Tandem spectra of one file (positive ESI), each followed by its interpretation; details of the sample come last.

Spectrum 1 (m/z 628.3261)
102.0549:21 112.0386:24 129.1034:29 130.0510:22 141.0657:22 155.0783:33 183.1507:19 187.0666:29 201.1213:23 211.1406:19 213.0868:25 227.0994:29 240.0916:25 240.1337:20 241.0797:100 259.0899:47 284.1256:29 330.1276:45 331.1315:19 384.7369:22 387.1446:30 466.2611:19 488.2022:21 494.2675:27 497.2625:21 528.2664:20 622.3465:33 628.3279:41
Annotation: Small ions: 112.0386 C5H6NO2+, 102.0549 C4H8NO2+. RT 2.7 min.

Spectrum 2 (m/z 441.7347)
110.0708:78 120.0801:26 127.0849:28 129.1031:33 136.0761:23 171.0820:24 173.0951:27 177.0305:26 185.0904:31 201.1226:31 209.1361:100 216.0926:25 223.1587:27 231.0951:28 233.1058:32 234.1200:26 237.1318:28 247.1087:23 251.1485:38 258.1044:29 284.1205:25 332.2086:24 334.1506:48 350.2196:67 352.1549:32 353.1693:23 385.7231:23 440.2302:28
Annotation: Small ions: 136.0761 C8H10NO+, 120.0801 C8H10N+. Commonly read as 136.0761 (tyrosine immonium), 120.0801 (phenylalanine immonium), though other structures fit. RT 2.7 min.

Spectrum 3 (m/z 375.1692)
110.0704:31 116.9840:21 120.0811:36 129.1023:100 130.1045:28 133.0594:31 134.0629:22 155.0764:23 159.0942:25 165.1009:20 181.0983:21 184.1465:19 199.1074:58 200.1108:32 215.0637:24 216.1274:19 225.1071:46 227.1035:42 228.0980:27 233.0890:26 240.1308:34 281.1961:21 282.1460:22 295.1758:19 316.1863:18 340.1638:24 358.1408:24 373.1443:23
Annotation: Small ions: 120.0811 C8H10N+, 110.0704 C5H8N3+. Commonly read as 120.0811 (phenylalanine immonium), 110.0704 (histidine immonium), though other structures fit. RT 2.2 min.

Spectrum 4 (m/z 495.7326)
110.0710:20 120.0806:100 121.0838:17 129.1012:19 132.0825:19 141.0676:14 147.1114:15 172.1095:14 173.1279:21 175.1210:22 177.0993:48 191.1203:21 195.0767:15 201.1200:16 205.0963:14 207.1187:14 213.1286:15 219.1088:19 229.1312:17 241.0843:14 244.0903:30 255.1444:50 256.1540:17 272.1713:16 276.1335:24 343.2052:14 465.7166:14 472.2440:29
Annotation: Small ions: 147.1114 C6H15N2O2+, 120.0806 C8H10N+. Commonly read as 120.0806 (phenylalanine immonium), though other structures fit. RT 2.7 min.

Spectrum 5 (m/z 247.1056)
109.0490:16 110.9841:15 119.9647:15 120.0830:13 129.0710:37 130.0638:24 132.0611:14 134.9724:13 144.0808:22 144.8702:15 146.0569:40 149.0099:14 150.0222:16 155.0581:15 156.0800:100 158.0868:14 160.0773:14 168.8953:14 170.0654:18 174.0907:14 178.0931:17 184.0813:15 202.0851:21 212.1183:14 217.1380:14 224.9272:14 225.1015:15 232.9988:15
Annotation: Losses from the precursor: CH3NO to 202.0851. Small ions: 156.0800 C11H10N+. RT 1.6 min.

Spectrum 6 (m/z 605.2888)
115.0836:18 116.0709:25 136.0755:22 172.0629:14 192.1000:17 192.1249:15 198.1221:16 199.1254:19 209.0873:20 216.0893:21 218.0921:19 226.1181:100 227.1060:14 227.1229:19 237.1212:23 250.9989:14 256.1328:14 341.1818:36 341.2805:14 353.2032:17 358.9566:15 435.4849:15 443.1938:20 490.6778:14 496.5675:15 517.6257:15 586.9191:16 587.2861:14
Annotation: Small ions: 116.0709 C5H10NO2+. RT 1.9 min.

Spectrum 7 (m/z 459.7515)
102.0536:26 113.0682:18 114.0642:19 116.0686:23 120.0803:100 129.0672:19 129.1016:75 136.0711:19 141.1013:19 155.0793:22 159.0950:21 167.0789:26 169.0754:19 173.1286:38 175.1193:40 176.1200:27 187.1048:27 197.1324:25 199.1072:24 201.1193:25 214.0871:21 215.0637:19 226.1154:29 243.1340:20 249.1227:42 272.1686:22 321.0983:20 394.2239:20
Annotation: Small ions: 120.0803 C8H10N+, 102.0536 C4H8NO2+. Commonly read as 120.0803 (phenylalanine immonium), though other structures fit. RT 2.8 min.

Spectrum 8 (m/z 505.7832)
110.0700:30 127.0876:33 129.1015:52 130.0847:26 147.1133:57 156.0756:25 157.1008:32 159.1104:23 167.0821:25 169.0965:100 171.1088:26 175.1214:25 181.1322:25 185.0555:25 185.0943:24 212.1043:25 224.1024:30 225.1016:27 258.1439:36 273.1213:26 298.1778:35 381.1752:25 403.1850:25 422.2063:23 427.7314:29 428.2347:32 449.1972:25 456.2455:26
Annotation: Small ions: 157.1008 C12H13+. RT 2.7 min.

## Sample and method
Organism or sample type: Mus musculus
Acquired on: maXis
Preparation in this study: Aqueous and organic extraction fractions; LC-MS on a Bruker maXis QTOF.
Extract: aqueous
Dataset: Mouse dataset
